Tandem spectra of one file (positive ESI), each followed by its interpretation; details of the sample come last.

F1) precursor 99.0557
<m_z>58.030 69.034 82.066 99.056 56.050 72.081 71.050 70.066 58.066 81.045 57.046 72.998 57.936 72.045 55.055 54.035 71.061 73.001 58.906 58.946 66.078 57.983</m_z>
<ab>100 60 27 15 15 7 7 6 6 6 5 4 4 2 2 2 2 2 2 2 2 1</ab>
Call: Ion formula probably C4H7N2O+. (p = 0.89) The spectrum may be mixed. Elutes at 13.5 min. Collision energy 55.
Annotated peaks: m/z 99.056 C4H7N2O+ (precursor); m/z 81.045 C4H5N2+; m/z 58.030 C2H4NO+; m/z 57.046 C2H5N2+; m/z 56.050 C3H6N+

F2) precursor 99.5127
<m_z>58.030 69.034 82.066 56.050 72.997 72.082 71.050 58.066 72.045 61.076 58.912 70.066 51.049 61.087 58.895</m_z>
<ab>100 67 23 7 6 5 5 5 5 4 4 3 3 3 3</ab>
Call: Formula: undetermined. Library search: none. The spectrum may be mixed. Elutes at 13.5 min. Collision energy 55.

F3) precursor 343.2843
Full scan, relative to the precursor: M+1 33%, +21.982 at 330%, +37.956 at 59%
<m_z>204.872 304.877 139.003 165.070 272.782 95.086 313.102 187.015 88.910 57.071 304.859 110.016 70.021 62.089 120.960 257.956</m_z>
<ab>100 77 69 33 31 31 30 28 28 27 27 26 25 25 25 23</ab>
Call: Ion formula probably C20H39O4+. This scan alone may not settle the call. Some main peaks are unassigned, so the spectrum may be mixed. Elutes at 13.4 min. Collision energy 55.

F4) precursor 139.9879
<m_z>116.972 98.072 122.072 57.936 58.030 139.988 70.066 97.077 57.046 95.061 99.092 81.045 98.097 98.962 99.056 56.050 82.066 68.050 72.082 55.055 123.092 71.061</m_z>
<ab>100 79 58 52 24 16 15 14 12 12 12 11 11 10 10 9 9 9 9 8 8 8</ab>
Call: Formula: undetermined. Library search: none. Elutes at 13.4 min. Collision energy 55.

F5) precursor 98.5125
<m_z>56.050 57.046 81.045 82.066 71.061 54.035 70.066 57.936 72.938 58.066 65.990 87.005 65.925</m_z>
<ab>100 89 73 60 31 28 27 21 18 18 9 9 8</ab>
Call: Formula: undetermined. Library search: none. The spectrum may be mixed. Elutes at 13.4 min. Collision energy 55.

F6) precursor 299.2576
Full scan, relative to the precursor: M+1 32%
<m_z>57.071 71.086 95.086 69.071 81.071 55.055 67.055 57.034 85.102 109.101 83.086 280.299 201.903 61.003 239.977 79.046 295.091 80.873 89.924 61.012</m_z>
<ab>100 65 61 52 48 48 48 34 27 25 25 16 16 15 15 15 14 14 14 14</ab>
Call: Tentatively the lipid MG 15:0 (C18H36O4, [M+H-H2O]+). (p = 0.50). Elutes at 13.5 min. Collision energy 55.
Annotated peaks: m/z 109.101 C8H13+; m/z 95.086 C7H11+; m/z 85.102 C6H13+; m/z 83.086 C6H11+; m/z 81.071 C6H9+; m/z 71.086 C5H11+; m/z 69.071 C5H9+; m/z 67.055 C5H7+; m/z 57.071 C4H9+; m/z 57.034 C3H5O+; m/z 55.055 C4H7+

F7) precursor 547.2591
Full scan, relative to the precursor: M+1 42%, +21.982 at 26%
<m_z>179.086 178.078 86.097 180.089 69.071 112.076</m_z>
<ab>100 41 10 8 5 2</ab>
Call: Ion formula probably C35H35N2O4+. (p = 0.87). Elutes at 13.4 min. Collision energy 55.
Annotated peaks: m/z 179.086 C14H11+; m/z 178.078 C14H10+•; m/z 86.097 C5H12N+; m/z 69.071 C5H9+

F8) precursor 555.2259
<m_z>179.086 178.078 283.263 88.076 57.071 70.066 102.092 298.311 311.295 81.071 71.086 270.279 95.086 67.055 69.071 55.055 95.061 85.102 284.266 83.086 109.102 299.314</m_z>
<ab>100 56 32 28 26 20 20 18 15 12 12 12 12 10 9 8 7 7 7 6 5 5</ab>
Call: C34H32N2NaO4+; most likely C34H32N2O4 as [M+Na]+. No structure assigned. Another ion of the same compound would help confirm this. (p = 0.87) The spectrum may be mixed. Elutes at 13.3 min. Collision energy 55.
Annotated peaks: m/z 179.086 C14H11+; m/z 178.078 C14H10+•; m/z 109.102 C8H13+; m/z 102.092 C5H12NO+; m/z 95.086 C7H11+; m/z 95.061 C5H7N2+; m/z 88.076 C4H10NO+; m/z 85.102 C6H13+; m/z 83.086 C6H11+; m/z 81.071 C6H9+; m/z 71.086 C5H11+; m/z 70.066 C4H8N+; m/z 69.071 C5H9+; m/z 67.055 C5H7+; m/z 57.071 C4H9+; m/z 55.055 C4H7+

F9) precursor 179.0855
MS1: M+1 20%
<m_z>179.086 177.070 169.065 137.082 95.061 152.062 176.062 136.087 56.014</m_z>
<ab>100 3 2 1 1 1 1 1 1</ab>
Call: Ion formula C14H11+; adduct and structure open. Possibly formed in the source. Elutes at 13.5 min. Collision energy 55.

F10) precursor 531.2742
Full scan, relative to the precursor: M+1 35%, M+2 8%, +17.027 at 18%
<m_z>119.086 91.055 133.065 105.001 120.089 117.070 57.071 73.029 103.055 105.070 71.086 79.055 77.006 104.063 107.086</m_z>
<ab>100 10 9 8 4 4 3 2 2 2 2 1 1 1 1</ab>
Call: Fragments with one fitting formula: 133.065 C9H9O+, 119.086 C9H11+, 91.055 C7H7+. Candidate ion formulas, none certain: C25H43N2O8S+ 0.31. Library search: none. Elutes at 13.4 min. Collision energy 55.

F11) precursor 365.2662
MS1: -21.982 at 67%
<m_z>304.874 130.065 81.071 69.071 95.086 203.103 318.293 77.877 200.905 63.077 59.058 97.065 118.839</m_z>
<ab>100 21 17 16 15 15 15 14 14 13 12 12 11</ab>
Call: Ion formula probably C20H38NaO4+. Another ion of the same compound would help confirm this. Some main peaks are unassigned, so the spectrum may be mixed. Elutes at 13.5 min. Collision energy 55.

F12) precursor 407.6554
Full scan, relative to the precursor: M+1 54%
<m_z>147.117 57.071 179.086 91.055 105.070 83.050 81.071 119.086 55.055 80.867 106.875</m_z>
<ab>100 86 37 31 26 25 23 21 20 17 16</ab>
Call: Fragments with one fitting formula: 147.117 C11H15+, 119.086 C9H11+, 105.070 C8H9+, 91.055 C7H7+, 83.050 C5H7O+, 81.071 C6H9+, 55.055 C4H7+. Possible markers: 91.055 (benzyl or tropylium). Formula: undetermined. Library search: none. Elutes at 13.3 min. Collision energy 55.

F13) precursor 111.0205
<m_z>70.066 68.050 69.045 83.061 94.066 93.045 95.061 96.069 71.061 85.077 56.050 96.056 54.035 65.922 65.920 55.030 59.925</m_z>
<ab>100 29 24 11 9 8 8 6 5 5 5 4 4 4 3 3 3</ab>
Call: Formula: undetermined. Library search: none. The spectrum may be mixed. Elutes at 13.4 min. Collision energy 55.

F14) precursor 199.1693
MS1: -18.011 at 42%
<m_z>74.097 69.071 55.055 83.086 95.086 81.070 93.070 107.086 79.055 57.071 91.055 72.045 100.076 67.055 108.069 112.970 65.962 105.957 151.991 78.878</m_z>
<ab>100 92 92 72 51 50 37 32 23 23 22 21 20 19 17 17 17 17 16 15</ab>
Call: C12H23O2+; most likely C12H22O2 as [M+H]+. No structure assigned. (p = 0.80). Elutes at 13.3 min. Collision energy 55.
Annotated peaks: m/z 107.086 C8H11+; m/z 95.086 C7H11+; m/z 93.070 C7H9+; m/z 91.055 C7H7+; m/z 83.086 C6H11+; m/z 81.070 C6H9+; m/z 79.055 C6H7+; m/z 69.071 C5H9+; m/z 67.055 C5H7+; m/z 57.071 C4H9+; m/z 55.055 C4H7+

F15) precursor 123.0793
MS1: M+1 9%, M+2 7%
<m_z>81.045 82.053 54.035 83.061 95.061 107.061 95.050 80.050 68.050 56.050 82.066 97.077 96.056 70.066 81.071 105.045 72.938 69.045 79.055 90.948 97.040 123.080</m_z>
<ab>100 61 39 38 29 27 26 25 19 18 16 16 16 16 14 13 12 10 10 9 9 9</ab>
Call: Fragments with one fitting formula: 107.061 C6H7N2+, 96.056 C4H6N3+, 95.061 C5H7N2+, 95.050 C6H7O+, 83.061 C4H7N2+, 82.066 C5H8N+, 81.071 C6H9+, 81.045 C4H5N2+, 80.050 C5H6N+, 79.055 C6H7+, 70.066 C4H8N+, 69.045 C3H5N2+, 68.050 C4H6N+. Possible markers: 70.066 (proline immonium). Formula: undetermined. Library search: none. Elutes at 13.4 min. Collision energy 55.

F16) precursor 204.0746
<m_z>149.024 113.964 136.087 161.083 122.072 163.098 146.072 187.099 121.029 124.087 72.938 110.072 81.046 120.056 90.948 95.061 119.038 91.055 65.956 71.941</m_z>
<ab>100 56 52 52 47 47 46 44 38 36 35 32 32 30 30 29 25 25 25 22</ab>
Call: Ion formula C8H11N3NaO2+; adduct and structure open. Another ion of the same compound would help confirm this. The spectrum may be mixed. Elutes at 13.4 min. Collision energy 55.

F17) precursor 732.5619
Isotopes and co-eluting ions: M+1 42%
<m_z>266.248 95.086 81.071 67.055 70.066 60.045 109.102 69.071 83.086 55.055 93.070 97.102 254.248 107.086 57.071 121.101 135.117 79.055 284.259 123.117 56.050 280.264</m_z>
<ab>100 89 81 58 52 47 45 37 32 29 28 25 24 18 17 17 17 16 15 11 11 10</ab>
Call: Fragments with one fitting formula: 135.117 C10H15+, 123.117 C9H15+, 121.101 C9H13+, 109.102 C8H13+, 107.086 C8H11+, 97.102 C7H13+, 95.086 C7H11+, 93.070 C7H9+, 83.086 C6H11+, 81.071 C6H9+, 79.055 C6H7+, 70.066 C4H8N+, 69.071 C5H9+, 67.055 C5H7+, 57.071 C4H9+, 56.050 C3H6N+. Possible markers: 70.066 (proline immonium). Formula: undetermined. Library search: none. Elutes at 13.4 min. Collision energy 55.

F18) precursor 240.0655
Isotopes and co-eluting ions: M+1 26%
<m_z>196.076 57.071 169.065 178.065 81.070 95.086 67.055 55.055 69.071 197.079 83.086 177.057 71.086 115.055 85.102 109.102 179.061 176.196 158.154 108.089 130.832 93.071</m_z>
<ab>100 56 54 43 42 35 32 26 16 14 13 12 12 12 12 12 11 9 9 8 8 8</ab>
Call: C14H10NO3+; most likely C14H9NO3 as [M+H]+. No structure assigned. Elutes at 13.4 min. Collision energy 55.

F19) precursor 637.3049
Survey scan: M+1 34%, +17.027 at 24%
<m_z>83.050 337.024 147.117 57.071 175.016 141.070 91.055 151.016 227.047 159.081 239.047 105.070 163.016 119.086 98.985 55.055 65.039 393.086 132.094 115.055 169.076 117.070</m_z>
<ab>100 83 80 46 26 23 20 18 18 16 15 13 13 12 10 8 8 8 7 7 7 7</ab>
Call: Ion formula probably C33H51O8P2+. (p = 0.66). Elutes at 13.4 min. Collision energy 55.
Candidates for C33H50O8P2 [M+H]+, with the chance of each: CC(C)(C)c1ccc(OP2(=O)OCC3(CO2)COP(=O)(Oc2ccc(C(C)(C)C)cc2C(C)(C)C)OC3)c(C(C)(C)C)c1 (49%); other (51%)
Annotated peaks: m/z 227.047 C10H12O4P+; m/z 175.016 C6H8O4P+; m/z 163.016 C5H8O4P+; m/z 159.081 C11H11O+; m/z 151.016 C4H8O4P+; m/z 147.117 C11H15+; m/z 141.070 C11H9+; m/z 119.086 C9H11+; m/z 117.070 C9H9+; m/z 115.055 C9H7+; m/z 105.070 C8H9+; m/z 98.985 H4O4P+; m/z 91.055 C7H7+; m/z 83.050 C5H7O+; m/z 65.039 C5H5+; m/z 57.071 C4H9+; m/z 55.055 C4H7+

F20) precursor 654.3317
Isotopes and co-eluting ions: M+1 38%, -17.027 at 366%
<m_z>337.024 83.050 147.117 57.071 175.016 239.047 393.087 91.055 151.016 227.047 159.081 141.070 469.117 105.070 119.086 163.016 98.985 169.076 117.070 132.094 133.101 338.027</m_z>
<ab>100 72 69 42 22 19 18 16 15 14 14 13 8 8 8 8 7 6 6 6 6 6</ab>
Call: C33H54NO8P2+; most likely C33H50O8P2 as [M+NH4]+. No structure assigned. (p = 0.74). Elutes at 13.4 min. Collision energy 55.
Candidates for C33H50O8P2 [M+NH4]+, with the chance of each: CC(C)(C)c1ccc(OP2(=O)OCC3(CO2)COP(=O)(Oc2ccc(C(C)(C)C)cc2C(C)(C)C)OC3)c(C(C)(C)C)c1 (41%); other (59%)
Annotated peaks: m/z 175.016 C6H8O4P+; m/z 163.016 C5H8O4P+; m/z 159.081 C11H11O+; m/z 151.016 C4H8O4P+; m/z 147.117 C11H15+; m/z 141.070 C11H9+; m/z 133.101 C10H13+; m/z 119.086 C9H11+; m/z 117.070 C9H9+; m/z 105.070 C8H9+; m/z 98.985 H4O4P+; m/z 91.055 C7H7+; m/z 83.050 C5H7O+; m/z 57.071 C4H9+

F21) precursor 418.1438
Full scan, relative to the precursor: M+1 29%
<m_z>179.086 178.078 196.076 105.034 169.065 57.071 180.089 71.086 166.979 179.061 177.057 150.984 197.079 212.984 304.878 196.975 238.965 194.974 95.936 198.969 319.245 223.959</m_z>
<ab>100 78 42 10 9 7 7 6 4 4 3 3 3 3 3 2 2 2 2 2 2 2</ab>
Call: C28H20NO3+; most likely C28H19NO3 as [M+H]+. No structure assigned. (p = 0.82). Elutes at 13.6 min. Collision energy 55.
Annotated peaks: m/z 196.076 C13H10NO+; m/z 179.086 C14H11+; m/z 178.078 C14H10+•; m/z 169.065 C12H9O+; m/z 105.034 C7H5O+

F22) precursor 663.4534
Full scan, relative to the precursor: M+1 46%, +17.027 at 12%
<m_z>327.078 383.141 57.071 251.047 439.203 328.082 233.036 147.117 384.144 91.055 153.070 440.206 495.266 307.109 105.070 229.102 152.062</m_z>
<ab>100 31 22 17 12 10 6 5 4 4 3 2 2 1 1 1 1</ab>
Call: C42H64O4P+; most likely C42H63O4P as [M+H]+. No structure assigned. Elutes at 13.4 min. Collision energy 55.

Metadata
Organism: Bacteroides fragilis
Mass spectrometer: Thermo Q-Exactive HF
Preparation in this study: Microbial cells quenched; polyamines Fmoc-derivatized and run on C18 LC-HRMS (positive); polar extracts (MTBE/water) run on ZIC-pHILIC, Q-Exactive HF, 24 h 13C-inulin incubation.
Method: Fmoc-derivatization-LC-HRMS
Time: 24 h
Treatment: 13C-labelled inulin tracer
Material: microbial cells
Strain: ATCC 25285
Title: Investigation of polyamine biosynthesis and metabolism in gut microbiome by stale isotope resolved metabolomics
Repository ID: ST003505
